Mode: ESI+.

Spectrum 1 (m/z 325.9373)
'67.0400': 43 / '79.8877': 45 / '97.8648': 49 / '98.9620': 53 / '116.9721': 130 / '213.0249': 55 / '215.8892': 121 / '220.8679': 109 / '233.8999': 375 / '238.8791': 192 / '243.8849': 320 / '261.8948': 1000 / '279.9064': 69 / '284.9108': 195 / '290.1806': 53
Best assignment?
Likely inorganic or metal-containing ion. It comes off at 12.3 min.

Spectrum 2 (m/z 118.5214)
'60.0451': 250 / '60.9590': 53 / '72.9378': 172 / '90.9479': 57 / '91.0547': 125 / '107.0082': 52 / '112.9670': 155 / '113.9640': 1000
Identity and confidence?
No annotation. It comes off at 12.3 min.

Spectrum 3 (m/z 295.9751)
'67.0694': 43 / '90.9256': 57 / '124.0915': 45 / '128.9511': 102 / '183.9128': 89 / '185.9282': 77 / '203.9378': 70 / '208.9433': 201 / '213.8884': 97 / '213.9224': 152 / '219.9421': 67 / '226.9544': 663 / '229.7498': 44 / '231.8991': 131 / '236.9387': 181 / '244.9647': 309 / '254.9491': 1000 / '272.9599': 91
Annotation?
Likely inorganic or metal-containing ion. It comes off at 12.3 min.

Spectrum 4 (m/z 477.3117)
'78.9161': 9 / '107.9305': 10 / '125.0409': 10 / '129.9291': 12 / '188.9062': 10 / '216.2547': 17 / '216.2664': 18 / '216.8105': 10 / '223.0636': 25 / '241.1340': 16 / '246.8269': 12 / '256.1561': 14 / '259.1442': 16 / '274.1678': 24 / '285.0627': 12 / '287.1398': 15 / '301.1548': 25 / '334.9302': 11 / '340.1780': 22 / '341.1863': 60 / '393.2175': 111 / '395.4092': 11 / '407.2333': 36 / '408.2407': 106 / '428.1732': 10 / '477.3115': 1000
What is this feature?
Candidate ion formulas, none certain: C30H41N2O3+, score 0.20. It comes off at 12.3 min.

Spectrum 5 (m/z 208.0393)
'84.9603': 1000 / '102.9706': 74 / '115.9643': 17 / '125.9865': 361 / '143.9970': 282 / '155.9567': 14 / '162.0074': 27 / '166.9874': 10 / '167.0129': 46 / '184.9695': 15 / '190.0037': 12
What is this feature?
Reads as calcium adduct ion (CaC7H10N3O2+). It comes off at 12.3 min.

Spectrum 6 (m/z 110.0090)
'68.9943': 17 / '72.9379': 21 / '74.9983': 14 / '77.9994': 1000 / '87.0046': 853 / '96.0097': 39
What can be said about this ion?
Reads as magnesium adduct ion (MgC3H4NO2+). It comes off at 12.3 min.

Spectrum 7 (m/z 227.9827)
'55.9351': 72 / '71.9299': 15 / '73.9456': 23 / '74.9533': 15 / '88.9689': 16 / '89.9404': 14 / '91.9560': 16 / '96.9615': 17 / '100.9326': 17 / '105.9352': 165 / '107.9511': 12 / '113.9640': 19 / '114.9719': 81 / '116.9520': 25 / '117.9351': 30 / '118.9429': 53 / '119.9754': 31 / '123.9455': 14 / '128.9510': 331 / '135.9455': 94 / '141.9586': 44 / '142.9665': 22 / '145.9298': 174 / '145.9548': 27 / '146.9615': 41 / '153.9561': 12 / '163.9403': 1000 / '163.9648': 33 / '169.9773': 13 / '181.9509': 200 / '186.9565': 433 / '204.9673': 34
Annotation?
Likely inorganic or metal-containing ion. It comes off at 12.3 min.

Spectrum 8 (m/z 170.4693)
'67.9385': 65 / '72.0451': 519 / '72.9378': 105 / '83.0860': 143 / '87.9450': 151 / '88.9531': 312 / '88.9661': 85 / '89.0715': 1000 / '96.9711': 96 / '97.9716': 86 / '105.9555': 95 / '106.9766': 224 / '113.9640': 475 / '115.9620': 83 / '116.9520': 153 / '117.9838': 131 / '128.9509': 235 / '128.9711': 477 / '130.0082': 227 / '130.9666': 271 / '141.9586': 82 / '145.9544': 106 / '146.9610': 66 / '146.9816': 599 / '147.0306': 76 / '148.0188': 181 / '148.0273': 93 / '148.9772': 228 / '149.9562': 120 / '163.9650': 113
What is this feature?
Unknown. It comes off at 12.3 min.

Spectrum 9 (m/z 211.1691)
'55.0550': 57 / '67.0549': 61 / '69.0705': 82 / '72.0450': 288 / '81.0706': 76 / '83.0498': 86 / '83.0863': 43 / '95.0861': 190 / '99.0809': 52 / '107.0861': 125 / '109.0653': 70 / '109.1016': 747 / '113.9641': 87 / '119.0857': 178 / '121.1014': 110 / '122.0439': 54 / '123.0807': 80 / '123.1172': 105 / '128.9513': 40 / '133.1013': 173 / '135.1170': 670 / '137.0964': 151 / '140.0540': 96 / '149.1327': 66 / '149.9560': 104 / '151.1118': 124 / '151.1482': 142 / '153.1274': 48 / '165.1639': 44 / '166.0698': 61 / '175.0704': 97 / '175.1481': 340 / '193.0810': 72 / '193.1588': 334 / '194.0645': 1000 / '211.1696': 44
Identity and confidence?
Ion C13H23O2+, likely [M+H]+ of C13H22O2; structure open. It comes off at 12.3 min.
Assigned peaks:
  55.0550: C4H7+
  67.0549: C5H7+
  69.0705: C5H9+
  81.0706: C6H9+
  83.0498: C5H7O+
  83.0863: C6H11+
  95.0861: C7H11+
  99.0809: C6H11O+
  107.0861: C8H11+
  109.0653: C7H9O+
  109.1016: C8H13+
  121.1014: C9H13+ (C4H10O2 lost)
  123.0807: C8H11O+ (C5H12O lost)
  123.1172: C9H15+ (C4H8O2 lost)
  133.1013: C10H13+ (C3H10O2 lost)
  135.1170: C10H15+ (C3H8O2 lost)
  137.0964: C9H13O+ (C4H10O lost)
  149.1327: C11H17+ (C2H6O2 lost)
  151.1118: C10H15O+ (C3H8O lost)
  151.1482: C11H19+ (C2H4O2 lost)
  153.1274: C10H17O+ (C3H6O lost)
  165.1639: C12H21+ (CH2O2 lost)
  175.1481: C13H19+ (2 H2O lost)
  193.1588: C13H21O+ (H2O lost)
  211.1696: C13H23O2+ precursor

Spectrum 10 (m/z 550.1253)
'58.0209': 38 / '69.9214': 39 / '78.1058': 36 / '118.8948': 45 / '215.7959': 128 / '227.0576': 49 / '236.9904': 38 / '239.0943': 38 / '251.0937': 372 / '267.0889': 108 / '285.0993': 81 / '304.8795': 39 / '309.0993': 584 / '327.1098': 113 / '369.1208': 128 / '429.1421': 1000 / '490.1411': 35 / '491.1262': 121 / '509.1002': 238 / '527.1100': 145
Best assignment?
Candidate ion formulas, none certain: C25H23F3N3O6S+, score 0.40. It comes off at 12.4 min.

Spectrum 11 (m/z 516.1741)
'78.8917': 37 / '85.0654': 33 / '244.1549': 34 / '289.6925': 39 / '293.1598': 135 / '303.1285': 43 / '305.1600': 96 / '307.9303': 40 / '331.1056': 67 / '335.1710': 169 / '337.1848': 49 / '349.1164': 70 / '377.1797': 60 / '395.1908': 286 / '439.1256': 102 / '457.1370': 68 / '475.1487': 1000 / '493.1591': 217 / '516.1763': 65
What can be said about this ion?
Tentatively Jorunnamycin A, COC1=C(C)C(=O)C2=C(C1=O)C1C3CC4=C(C(=O)C(OC)=C(C)C4=O)C(CO)N3C(C#N)C(C2)N1C (C26H27N3O7, [M+Na]+). It comes off at 12.4 min.
Assigned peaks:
  331.1056: C18H16N2NaO3+
  349.1164: C18H18N2NaO4+
  457.1370: C24H22N2NaO6+ (C2H5NO lost)
  475.1487: C24H24N2NaO7+ (C2H3N lost)
  516.1763: C26H27N3NaO7+ precursor

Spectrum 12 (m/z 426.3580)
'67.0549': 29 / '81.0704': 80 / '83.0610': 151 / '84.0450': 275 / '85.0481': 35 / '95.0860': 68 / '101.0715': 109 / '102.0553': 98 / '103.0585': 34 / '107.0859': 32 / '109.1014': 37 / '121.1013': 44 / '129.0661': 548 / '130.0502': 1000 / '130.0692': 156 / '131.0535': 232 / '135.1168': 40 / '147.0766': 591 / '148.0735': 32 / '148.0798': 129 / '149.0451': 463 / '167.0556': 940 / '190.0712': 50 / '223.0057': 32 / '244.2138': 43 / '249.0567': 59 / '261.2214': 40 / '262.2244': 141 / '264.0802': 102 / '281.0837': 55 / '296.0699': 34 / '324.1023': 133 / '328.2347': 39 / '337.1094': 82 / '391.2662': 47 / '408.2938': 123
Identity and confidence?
Tentative composition C25H48NO4+. Much of the strong signal is not assigned to this ion. It comes off at 12.4 min.

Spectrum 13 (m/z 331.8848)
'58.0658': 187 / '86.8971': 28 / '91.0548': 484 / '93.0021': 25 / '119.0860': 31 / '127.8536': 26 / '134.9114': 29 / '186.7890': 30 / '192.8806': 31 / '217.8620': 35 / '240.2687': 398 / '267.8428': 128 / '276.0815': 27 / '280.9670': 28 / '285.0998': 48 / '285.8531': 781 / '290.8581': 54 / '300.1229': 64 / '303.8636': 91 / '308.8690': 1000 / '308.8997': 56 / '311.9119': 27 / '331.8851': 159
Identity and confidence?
Likely inorganic or metal-containing ion. It comes off at 12.5 min.

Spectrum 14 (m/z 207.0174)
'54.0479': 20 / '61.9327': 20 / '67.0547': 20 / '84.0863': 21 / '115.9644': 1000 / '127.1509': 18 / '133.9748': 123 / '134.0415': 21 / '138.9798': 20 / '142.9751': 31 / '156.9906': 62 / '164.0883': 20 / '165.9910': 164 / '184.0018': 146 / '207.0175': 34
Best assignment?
Likely inorganic or metal-containing ion. It comes off at 12.5 min.

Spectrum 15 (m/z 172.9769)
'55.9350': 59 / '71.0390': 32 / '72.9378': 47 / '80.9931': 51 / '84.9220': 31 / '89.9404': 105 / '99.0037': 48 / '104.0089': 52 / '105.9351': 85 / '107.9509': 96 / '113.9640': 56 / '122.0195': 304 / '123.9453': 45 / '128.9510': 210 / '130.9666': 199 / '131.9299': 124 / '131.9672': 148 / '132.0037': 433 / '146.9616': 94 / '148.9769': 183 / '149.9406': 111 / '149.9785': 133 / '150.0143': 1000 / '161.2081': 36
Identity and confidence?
Likely inorganic or metal-containing ion. It comes off at 12.6 min.

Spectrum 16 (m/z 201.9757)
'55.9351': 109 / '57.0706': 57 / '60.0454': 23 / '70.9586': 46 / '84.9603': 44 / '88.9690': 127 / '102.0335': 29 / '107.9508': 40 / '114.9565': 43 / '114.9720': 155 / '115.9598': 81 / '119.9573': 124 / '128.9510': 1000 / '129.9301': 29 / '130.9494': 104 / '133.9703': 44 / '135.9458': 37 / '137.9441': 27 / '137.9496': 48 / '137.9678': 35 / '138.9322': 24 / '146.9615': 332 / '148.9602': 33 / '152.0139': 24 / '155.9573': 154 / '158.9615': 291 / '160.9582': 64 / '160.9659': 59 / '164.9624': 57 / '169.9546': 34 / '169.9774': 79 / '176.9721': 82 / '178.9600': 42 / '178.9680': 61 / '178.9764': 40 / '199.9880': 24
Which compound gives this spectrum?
Likely inorganic or metal-containing ion. It comes off at 12.6 min.

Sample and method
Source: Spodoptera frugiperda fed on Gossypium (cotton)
Instrument: Q Exactive
Preparation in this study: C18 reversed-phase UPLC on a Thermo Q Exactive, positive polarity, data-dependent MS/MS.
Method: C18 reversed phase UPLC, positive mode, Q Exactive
Material: larval midgut content
Study: Massive Cotton pos gutcontent faeces
